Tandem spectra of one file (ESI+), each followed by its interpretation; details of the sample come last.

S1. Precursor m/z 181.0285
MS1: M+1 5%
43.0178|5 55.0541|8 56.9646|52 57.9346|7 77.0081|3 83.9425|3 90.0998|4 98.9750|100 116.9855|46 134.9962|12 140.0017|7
Likely inorganic or metal-containing ion. Retention time: 13.0 min. CE 35.

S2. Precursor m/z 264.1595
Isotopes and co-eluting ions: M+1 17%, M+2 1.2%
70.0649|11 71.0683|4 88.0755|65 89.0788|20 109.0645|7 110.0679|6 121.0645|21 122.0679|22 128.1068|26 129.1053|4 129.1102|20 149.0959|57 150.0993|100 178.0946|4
Ion C15H22NO3+, likely [M+H]+ of C15H21NO3; structure open. Retention time: 12.9 min. CE 35.
Ranked candidates for C15H21NO3 [M+H]+: 0.27 1-(4-methoxyphenyl)-2-methyl-2-morpholin-4-ylpropan-1-one, COc1ccc(C(=O)C(C)(C)N2CCOCC2)cc1; 0.05 1-(3-methoxyphenyl)-2-methyl-2-morpholin-4-ylpropan-1-one, COc1cccc(C(=O)C(C)(C)N2CCOCC2)c1; 0.04 2-(4-methoxyphenyl)-2-methyl-1-morpholin-4-ylpropan-1-one, COc1ccc(C(C)(C)C(=O)N2CCOCC2)cc1; 0.64 other
Peaks: 149.0959 = C10H13O+ (loss of C5H9NO2); 128.1068 = C7H14NO+ (loss of C8H8O2); 121.0645 = C8H9O+ (loss of C7H13NO2); 109.0645 = C7H9O+ (loss of C8H13NO2); 88.0755 = C4H10NO+ (loss of C11H12O2); 70.0649 = C4H8N+ (loss of C11H14O3)

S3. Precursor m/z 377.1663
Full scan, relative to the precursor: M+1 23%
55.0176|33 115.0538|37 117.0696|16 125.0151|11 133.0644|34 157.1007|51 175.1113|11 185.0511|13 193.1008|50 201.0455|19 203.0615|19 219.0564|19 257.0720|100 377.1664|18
Tentative composition C24H26O2P+. Retention time: 13.0 min. CE 35.

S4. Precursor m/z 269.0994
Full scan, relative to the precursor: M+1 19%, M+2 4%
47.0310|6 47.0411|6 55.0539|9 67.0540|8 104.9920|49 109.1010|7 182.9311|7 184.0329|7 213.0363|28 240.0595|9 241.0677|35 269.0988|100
Composition C17H17OS+; not identified further. Likely class: Benzothiophenes. Retention time: 12.9 min. CE 35.
Peaks: 269.0988 = C17H17OS+ precursor; 241.0677 = C15H13OS+ (loss of C2H4); 240.0595 = C15H12OS+•; 213.0363 = C13H9OS+ (loss of C4H8); 184.0329 = C12H8S+•; 67.0540 = C5H7+; 55.0539 = C4H7+

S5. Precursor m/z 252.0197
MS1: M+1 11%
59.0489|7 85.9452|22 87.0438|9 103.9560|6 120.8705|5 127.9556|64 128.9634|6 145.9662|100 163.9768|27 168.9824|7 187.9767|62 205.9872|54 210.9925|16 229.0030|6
Likely inorganic or metal-containing ion. Retention time: 13.0 min. CE 35.

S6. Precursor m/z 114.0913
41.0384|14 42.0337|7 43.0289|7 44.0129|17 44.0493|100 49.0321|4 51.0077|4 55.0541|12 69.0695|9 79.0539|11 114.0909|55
Likely Caprolactam, OC1=NCCCCC1 or a close isomer (C6H11NO, [M+H]+). Likely class: Lactams. The spectrum may be mixed. Retention time: 13.0 min. CE 35.
Ranked candidates for C6H11NO [M+H]+: 0.40 Caprolactam, OC1=NCCCCC1; 0.09 Cyclohexanone oxime, ON=C1CCCCC1; 0.51 other
Peaks: 114.0909 = C6H12NO+ precursor; 79.0539 = C6H7+ (loss of H2O + NH3); 69.0695 = C5H9+ (loss of CH3NO); 55.0541 = C4H7+ (loss of C2H5NO); 44.0493 = C2H6N+ (loss of C4H6O); 44.0129 = CH2NO+ (loss of C5H10); 42.0337 = C2H4N+ (loss of C4H8O); 41.0384 = C3H5+ (loss of C3H7NO)

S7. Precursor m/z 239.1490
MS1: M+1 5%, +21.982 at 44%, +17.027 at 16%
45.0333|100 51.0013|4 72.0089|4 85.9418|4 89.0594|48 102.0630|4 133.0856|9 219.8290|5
Likely pentaethylene glycol, OCCOCCOCCOCCOCCO or a close isomer (C10H22O6, [M+H]+). Likely class: Organooxygen compounds. Retention time: 13.0 min. CE 35.
Ranked candidates for C10H22O6 [M+H]+: 0.49 pentaethylene glycol, OCCOCCOCCOCCOCCO; 0.51 other
Peaks: 133.0856 = C6H13O3+ (loss of C4H10O3); 89.0594 = C4H9O2+ (loss of C6H14O4); 45.0333 = C2H5O+ (loss of C8H18O5)

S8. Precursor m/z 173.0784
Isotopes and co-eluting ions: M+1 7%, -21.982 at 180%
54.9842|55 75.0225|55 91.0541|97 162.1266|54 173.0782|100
Composition C6H14NaO4+; not identified further. This ion alone may not settle the call. Some main peaks are unassigned, so the spectrum may be mixed. Retention time: 12.9 min. CE 35.

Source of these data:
Sample origin: Homo sapiens
Acquired on: Thermo Orbitrap Fusion Lumos Tribrid
Method: HILIC positive
Material: bone marrow serum
Treatment: CD19 CAR T cell therapy
Clinical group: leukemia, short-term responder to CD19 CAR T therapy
Time: day 28 after CAR T infusion
Sample metadata: outcome: Short term responders
Study: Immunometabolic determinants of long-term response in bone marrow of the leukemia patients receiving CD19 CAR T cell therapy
